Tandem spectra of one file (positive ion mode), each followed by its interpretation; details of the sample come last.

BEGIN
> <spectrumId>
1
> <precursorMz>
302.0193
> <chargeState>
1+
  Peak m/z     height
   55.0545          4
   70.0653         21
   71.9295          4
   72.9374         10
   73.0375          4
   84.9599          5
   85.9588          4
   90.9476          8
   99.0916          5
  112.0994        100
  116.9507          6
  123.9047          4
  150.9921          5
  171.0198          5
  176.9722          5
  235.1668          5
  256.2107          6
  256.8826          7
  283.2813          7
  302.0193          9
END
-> Reads as inorganic or metal-containing ion. This scan alone may not settle the call. RT 350 s.

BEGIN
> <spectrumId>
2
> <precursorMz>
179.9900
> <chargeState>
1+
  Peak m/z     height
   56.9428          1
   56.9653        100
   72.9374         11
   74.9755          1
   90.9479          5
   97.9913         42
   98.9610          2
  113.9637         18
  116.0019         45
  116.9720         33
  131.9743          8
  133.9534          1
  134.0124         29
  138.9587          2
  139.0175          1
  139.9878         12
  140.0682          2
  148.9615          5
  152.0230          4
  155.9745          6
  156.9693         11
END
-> Reads as inorganic or metal-containing ion. RT 348 s.

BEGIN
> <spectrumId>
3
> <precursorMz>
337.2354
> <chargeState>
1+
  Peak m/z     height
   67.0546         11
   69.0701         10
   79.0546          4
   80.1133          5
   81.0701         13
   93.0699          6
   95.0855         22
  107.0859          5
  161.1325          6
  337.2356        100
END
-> Tentative composition C18H34NaO4+. This spectrum alone may not be enough to confirm it. RT 345 s.
Peak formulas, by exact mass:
  67.0546 C5H7+
  69.0701 C5H9+
  79.0546 C6H7+
  81.0701 C6H9+
  93.0699 C7H9+
  95.0855 C7H11+
  107.0859 C8H11+
  161.1325 C12H17+
  337.2356 C18H34NaO4+ precursor

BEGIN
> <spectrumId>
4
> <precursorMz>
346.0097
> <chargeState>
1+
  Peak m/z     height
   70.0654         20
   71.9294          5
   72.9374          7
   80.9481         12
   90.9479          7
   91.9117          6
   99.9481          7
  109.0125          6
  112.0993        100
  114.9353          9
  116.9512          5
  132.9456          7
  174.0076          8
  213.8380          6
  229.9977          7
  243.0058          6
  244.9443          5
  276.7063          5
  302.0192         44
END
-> Losses from the precursor: CO2 to 302.0192. By mass alone: 70.0654 C4H8N+. RT 343 s.

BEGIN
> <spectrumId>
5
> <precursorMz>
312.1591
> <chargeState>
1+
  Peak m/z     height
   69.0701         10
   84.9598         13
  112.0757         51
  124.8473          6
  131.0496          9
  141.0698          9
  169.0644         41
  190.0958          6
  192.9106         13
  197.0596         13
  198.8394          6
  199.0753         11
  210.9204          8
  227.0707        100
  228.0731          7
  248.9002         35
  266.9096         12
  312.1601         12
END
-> Tentatively Piperettine, O=C(C=CC=CC=Cc1ccc2c(c1)OCO2)N1CCCCC1 (C19H21NO3, [M+H]+). RT 348 s.
Peak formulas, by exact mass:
  69.0701 C5H9+
  112.0757 C6H10NO+
  131.0496 C9H7O+
  141.0698 C11H9+
  169.0644 C12H9O+
  197.0596 C13H9O2+
  199.0753 C13H11O2+
  227.0707 C14H11O3+ (C5H11N lost)
  312.1601 C19H22NO3+ precursor
Candidates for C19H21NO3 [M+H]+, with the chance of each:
  Piperettine, O=C(C=CC=CC=Cc1ccc2c(c1)OCO2)N1CCCCC1, p=69%
  none of these, p=31%

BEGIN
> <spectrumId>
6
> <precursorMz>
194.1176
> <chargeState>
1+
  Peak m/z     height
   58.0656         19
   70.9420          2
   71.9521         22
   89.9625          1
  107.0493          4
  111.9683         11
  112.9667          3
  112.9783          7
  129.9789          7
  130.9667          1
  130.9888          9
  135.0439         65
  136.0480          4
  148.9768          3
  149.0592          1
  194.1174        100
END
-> Ion C11H16NO2+, likely [M]+ of C11H16NO2; structure open. RT 342 s.
Peak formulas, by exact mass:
  58.0656 C3H8N+
  107.0493 C7H7O+ (C4H9NO lost)
  135.0439 C8H7O2+ (C3H9N lost)
  194.1174 C11H16NO2+ precursor
Candidates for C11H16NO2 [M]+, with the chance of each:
  (4-carboxyphenyl)methyl-trimethylazanium, C[N+](C)(C)Cc1ccc(C(=O)O)cc1, p=48%
  (3-carboxyphenyl)methyl-trimethylazanium, C[N+](C)(C)Cc1cccc(C(=O)O)c1, p=3%
  none of these, p=49%

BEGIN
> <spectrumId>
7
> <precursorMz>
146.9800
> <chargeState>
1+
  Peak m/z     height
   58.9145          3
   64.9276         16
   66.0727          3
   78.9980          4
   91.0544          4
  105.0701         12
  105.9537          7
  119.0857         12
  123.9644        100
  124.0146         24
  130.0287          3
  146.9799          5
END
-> Reads as inorganic or metal-containing ion. This scan alone may not settle the call. RT 344 s.

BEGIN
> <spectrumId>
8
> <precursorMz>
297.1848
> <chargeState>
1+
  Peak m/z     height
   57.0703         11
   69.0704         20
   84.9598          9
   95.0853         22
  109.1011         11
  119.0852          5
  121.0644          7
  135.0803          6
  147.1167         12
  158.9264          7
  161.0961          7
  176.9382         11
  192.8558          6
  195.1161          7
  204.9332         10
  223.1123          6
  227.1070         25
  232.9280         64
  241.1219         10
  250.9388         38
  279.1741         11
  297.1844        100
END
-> Tentative composition C20H25O2+. RT 349 s.
Peak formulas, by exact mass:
  57.0703 C4H9+
  69.0704 C5H9+
  95.0853 C7H11+
  109.1011 C8H13+
  119.0852 C9H11+
  121.0644 C8H9O+
  135.0803 C9H11O+
  147.1167 C11H15+
  161.0961 C11H13O+
  195.1161 C15H15+
  223.1123 C16H15O+ (C4H10O lost)
  227.1070 C15H15O2+ (C5H10 lost)
  241.1219 C16H17O2+ (C4H8 lost)
  279.1741 C20H23O+ (H2O lost)
  297.1844 C20H25O2+ precursor

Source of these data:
Sample origin: Homo sapiens
Acquired on: Q Exactive
Extract: methanol-water (4:1)
Material: blood plasma
Sampling clock time: 5:20
Clinical group: sleep deprivation
Time: Visit1
Method: C18 positive mode Q Exactive
Study: ONR Primary - Human-Plasma
Repository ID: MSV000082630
